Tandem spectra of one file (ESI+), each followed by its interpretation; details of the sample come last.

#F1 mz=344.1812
> 72.081: 36 [C4H10N+]
> 84.046: 17
> 85.091: 5
> 86.098: 20
> 87.059: 7
> 87.102: 7
> 102.055: 33 [C4H8NO2+]
> 116.071: 100 [C5H10NO2+]
> 118.084: 8
> 127.086: 8 [C6H11N2O+]
> 129.102: 18 [C6H13N2O+]
> 136.063: 20
> 156.100: 6 [C8H14NO2+ (C7H12N2O4 lost)]
> 157.133: 5 [C8H17N2O+ (C7H9NO5 lost)]
> 173.130: 12
> 181.093: 6
> 183.112: 15 [C9H15N2O2+ (C6H11NO4 lost)]
> 201.123: 92 [C9H17N2O3+ (C6H9NO3 lost)]
> 202.124: 6
> 209.091: 16 [C10H13N2O3+ (C5H13NO3 lost)]
> 215.139: 9 [C10H19N2O3+ (C5H7NO3 lost)]
> 227.103: 51 [C10H15N2O4+ (C5H11NO2 lost)]
> 228.105: 10
> 229.119: 23 [C10H17N2O4+ (C5H9NO2 lost)]
> 235.143: 7 [C13H19N2O2+ (C2H7NO4 lost)]
> 244.166: 11
> 257.133: 7
> 308.116: 7
Which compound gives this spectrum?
Tentatively Glu-Val-Pro, CC(C)C(NC(=O)C(N)CCC(=O)O)C(=O)N1CCCC1C(=O)O or a related isomer (C15H25N3O6, [M+H]+). Retention time: 45 s.
Chance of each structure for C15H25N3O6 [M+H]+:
- 0.53 Glu-Val-Pro, CC(C)C(NC(=O)C(N)CCC(=O)O)C(=O)N1CCCC1C(=O)O
- 0.47 not listed

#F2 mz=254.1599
> 70.066: 2
> 98.060: 7 [C5H8NO+ (C6H12N4O lost)]
> 125.071: 17 [C6H9N2O+ (C5H11N3O lost)]
> 167.117: 23 [C9H15N2O+ (C2H5N3O lost)]
> 168.121: 2
> 194.128: 5 [C10H16N3O+ (CH4N2O lost)]
> 195.112: 100 [C10H15N2O2+ (CH5N3 lost)]
> 196.115: 9
> 254.160: 12 [C11H20N5O2+ (precursor)]
Annotation?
Tentatively Verpacamide A, NC(N)=NCCCC1NC(=O)C2CCCN2C1=O or a related isomer (C11H19N5O2, [M+H]+). Class: Carboxylic acids and derivatives. Retention time: 33 s.
Chance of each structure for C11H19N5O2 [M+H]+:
- 0.59 Verpacamide A, NC(N)=NCCCC1NC(=O)C2CCCN2C1=O
- 0.41 not listed

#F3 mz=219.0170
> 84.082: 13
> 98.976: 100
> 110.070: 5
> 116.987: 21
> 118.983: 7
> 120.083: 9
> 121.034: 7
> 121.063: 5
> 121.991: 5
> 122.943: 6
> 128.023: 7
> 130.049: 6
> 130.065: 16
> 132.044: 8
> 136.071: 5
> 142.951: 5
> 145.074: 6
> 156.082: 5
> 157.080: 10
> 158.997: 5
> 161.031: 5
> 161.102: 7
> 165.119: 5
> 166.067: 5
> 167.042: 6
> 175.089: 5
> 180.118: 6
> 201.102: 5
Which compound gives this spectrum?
Reads as inorganic or metal-containing ion. A better scan would help confirm this. Retention time: 54 s.

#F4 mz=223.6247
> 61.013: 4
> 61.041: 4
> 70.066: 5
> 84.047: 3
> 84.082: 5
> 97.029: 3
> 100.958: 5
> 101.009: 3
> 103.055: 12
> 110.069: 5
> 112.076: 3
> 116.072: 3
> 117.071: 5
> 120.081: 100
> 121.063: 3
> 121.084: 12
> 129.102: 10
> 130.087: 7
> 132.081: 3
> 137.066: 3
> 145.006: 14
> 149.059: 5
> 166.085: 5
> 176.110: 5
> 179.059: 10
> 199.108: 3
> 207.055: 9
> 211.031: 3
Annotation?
No annotation. Retention time: 60 s.

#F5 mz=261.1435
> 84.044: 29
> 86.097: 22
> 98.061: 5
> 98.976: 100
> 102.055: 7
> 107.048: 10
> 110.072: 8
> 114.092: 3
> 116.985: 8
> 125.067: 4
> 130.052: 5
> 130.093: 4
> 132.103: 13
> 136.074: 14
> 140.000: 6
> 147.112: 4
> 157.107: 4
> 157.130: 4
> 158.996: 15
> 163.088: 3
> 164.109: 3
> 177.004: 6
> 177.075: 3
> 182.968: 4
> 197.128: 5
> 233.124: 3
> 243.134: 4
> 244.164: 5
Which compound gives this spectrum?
Ion formula probably C11H21N2O5+. Much of the strong signal is not assigned to this ion. Retention time: 52 s.

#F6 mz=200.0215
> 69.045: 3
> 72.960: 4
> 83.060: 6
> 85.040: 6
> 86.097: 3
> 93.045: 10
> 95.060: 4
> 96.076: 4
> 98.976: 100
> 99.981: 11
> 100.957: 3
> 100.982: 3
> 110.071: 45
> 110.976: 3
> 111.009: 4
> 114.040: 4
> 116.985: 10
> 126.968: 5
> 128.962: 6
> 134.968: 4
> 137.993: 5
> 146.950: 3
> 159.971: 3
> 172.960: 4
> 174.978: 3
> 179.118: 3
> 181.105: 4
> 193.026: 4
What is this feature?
Reads as inorganic or metal-containing ion. Retention time: 58 s.

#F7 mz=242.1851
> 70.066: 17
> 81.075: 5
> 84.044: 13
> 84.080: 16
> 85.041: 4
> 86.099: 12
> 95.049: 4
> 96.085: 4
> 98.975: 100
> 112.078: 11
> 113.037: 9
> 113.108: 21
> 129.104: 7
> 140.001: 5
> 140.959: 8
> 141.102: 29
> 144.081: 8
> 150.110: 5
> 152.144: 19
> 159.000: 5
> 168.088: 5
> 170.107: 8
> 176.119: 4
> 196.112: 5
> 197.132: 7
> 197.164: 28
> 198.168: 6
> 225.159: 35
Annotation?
Precursor loses NH3 to 225.159, CH3NO to 197.164. By mass alone: 84.080 C5H10N+, 84.044 C4H6NO+. Possible markers: 84.080 (lysine or pipecolate immonium). Retention time: 56 s.

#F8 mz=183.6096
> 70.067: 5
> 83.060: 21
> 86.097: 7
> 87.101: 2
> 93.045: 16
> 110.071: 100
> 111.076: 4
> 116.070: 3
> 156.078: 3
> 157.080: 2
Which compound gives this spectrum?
No annotation. Retention time: 53 s.

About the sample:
MS platform: impact
Medium: LB
Time: 72 h
Run type: medium control
Setting: static 24-well plate, 37 C
Project: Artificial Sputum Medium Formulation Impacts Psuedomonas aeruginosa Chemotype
